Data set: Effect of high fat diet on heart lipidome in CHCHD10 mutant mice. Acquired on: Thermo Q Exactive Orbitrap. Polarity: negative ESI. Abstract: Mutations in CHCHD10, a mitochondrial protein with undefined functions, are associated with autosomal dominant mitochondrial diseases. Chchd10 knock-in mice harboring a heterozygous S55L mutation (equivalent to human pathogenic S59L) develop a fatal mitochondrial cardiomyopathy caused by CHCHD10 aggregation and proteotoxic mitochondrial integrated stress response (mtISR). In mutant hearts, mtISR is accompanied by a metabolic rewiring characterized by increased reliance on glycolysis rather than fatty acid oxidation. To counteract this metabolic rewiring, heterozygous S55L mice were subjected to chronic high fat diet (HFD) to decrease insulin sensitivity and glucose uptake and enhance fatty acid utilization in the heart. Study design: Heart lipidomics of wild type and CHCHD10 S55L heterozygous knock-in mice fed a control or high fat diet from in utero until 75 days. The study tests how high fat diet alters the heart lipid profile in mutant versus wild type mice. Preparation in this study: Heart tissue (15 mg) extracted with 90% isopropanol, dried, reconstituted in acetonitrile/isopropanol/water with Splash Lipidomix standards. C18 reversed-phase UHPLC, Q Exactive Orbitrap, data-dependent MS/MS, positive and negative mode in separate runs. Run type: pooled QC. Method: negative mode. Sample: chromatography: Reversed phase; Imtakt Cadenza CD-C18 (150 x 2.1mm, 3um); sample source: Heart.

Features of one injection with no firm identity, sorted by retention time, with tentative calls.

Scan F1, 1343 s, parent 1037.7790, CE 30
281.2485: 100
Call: Ion C60H110O11P-, likely [M-H]- of C60H111O11P; structure open.
Chance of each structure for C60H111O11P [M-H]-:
  CCCCCCCCC=CCCCCCCCC(=O)OCC(O)COP(=O)(O)OCC(COC(=O)CCCCCCCC=CCCCCCCCC)OC(=O)CCCCCCCC=CCCCCCCCC: 0.42
  not listed: 0.58
Peaks:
  281.2485 C18H33O2-

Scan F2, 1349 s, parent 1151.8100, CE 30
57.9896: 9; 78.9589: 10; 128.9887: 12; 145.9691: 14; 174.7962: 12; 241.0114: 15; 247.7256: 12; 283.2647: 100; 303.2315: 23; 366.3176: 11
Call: A weak lead: PI O-54:6, C63H113O12P, [M+CH3COO]-.
Peaks:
  78.9589 O3P-
  241.0114 C6H10O8P-
  283.2647 C18H35O2-

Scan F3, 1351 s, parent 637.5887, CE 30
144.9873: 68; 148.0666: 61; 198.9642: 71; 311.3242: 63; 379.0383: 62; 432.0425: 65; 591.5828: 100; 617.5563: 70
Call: Tentative composition C39H77N2O4-. Some main peaks are unassigned, so the spectrum may be mixed.

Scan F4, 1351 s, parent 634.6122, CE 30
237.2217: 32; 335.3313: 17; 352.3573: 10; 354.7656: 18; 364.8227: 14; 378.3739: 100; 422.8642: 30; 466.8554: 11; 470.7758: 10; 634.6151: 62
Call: A weak lead: Cer 41:1;O2, C41H81NO3, [M-H]-.
Peaks:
  237.2217 C16H29O-
  335.3313 C23H43O-
  352.3573 C23H46NO-
  378.3739 C25H48NO-
  634.6151 C41H80NO3- (precursor)

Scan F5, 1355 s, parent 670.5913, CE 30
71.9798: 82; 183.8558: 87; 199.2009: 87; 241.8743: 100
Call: Likely inorganic or metal-containing ion.

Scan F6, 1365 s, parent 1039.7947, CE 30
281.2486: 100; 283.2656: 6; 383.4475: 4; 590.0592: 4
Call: Ion C60H112O11P-, likely [M-H]- of C60H113O11P; structure open.
Chance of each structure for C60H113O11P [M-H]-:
  CCCCCCCCC=CCCCCCCCC(=O)OC(CO)COP(=O)(O)OCC(COC(=O)CCCCCCCCCCCCCCCCC)OC(=O)CCCCCCCC=CCCCCCCCC: 0.16
  CCCCCCCCC=CCCCCCCCC(=O)OCC(COP(=O)(O)OCC(CO)OC(=O)CCCCCCCCCCCCCCCCC)OC(=O)CCCCCCCC=CCCCCCCCC: 0.06
  CCCCC=CCCCCCCCC(=O)OC(CO)COP(=O)(O)OCC(COC(=O)CCCCCCCC=CCCCCCCCC)OC(=O)CCCCCCCCCCCCCCCCCCCCC: 0.04
  CCCCCCCCC=CCCCCCCCCCCCC(=O)OC(COC(=O)CCCCCCCC=CCCCCCCCC)COP(=O)(O)OCC(CO)OC(=O)CCCCCCCCCCCCC: 0.04
  CCCCCCCCC=CCCCCCCCCCCCC(=O)OCC(COP(=O)(O)OCC(CO)OC(=O)CCCCCCCCCCCCC)OC(=O)CCCCCCCC=CCCCCCCCC: 0.03
  not listed: 0.67
Peaks:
  281.2486 C18H33O2-

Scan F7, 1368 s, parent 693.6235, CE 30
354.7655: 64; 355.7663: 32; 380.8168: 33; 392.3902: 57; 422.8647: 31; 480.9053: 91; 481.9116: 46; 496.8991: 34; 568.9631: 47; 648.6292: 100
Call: The ion is C43H82NO5-. What was isolated is the M+1 isotope of that ion. The spectrum may be mixed.

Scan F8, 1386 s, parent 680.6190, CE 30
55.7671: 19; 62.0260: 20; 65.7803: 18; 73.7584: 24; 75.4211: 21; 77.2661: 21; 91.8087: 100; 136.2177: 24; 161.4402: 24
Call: Tentative composition C42H82NO5-. A better scan would help confirm this. Some main peaks are unassigned, so the spectrum may be mixed.

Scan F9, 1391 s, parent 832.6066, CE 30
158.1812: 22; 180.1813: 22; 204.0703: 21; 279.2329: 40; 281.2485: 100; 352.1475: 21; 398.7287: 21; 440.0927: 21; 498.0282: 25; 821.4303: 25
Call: Likely the lipid PC 36:1 (C44H86NO8P, [M+HCOO]-).
Peaks:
  279.2329 C18H31O2-
  281.2485 C18H33O2-

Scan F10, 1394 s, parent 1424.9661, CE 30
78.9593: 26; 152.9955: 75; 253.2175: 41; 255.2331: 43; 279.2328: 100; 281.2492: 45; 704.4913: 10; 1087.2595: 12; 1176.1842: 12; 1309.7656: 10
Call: Ion C79H141O17P2-, likely [M-H]- of C79H142O17P2; structure open. Likely class: Glycerophospholipids. What was isolated is the M+1 isotope of that ion.

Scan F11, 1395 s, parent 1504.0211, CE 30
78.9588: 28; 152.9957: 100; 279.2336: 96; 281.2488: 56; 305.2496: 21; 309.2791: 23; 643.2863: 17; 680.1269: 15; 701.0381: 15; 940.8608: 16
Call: Tentative composition C85H149O17P2-.
Peaks:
  78.9588 O3P-
  152.9957 C3H6O5P-
  279.2336 C18H31O2-
  281.2488 C18H33O2-
  309.2791 C20H37O2-

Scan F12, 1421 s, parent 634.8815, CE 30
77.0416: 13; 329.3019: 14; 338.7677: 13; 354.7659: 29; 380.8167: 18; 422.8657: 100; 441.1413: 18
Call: Likely inorganic or metal-containing ion.

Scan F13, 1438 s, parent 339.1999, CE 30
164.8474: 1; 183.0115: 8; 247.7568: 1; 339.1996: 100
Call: Tentative composition C19H31O3S-. A better scan would help confirm this.
Peaks:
  183.0115 C8H7O3S-
  339.1996 C19H31O3S- (precursor)

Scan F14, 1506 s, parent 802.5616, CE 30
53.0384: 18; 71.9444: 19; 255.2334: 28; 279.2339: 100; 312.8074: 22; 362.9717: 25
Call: A weak lead: PC 34:2, C42H80NO8P, [M+HCOO]-.
Peaks:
  255.2334 C16H31O2-

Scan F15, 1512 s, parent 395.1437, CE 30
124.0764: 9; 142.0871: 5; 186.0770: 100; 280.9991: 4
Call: No confident match or formula.

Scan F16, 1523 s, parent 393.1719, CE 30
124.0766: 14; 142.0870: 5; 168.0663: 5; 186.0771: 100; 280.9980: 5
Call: Tentative formulas, best first: C12H29N2O12- (score 0.16, explains 82%).

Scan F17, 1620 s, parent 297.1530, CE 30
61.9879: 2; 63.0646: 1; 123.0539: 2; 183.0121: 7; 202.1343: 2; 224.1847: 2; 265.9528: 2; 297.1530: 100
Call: The ion is C16H25O3S-. A better scan would help confirm this.

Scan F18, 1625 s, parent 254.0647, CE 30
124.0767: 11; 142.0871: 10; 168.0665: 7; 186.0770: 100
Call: Unknown.

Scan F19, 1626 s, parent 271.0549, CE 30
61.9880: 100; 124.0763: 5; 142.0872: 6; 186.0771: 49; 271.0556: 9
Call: Unknown.

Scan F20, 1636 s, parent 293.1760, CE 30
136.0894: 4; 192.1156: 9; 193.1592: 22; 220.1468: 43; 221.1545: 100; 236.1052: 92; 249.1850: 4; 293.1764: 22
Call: [M-H]- of C17H26O4; probably CC(C)(C)C1=CC(O)(CCC(=O)O)C=C(C(C)(C)C)C1=O or a near isomer. Likely class: Prenol lipids.
Chance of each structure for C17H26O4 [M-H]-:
  CC(C)(C)C1=CC(O)(CCC(=O)O)C=C(C(C)(C)C)C1=O: 0.46
  not listed: 0.54
Peaks:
  193.1592 C13H21O-
  220.1468 C14H20O2-•
  221.1545 C14H21O2-
  236.1052 C13H16O4-•
  249.1850 C16H25O2-
  293.1764 C17H25O4- (precursor)

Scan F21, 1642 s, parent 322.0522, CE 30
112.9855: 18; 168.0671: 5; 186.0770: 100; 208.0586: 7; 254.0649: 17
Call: Tentative formulas, best first: C9H12N3O10- (score 0.39, explains 52%).

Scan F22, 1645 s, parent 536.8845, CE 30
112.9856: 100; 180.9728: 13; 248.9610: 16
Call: Likely inorganic or metal-containing ion.

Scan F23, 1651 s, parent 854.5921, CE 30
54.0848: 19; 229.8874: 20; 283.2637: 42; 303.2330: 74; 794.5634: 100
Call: The ion is C47H85NO10P-.

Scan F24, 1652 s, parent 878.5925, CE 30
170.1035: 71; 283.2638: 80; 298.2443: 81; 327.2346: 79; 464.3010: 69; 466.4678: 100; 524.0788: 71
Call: A weak lead: PC 40:6, C48H84NO8P, [M+HCOO]-.
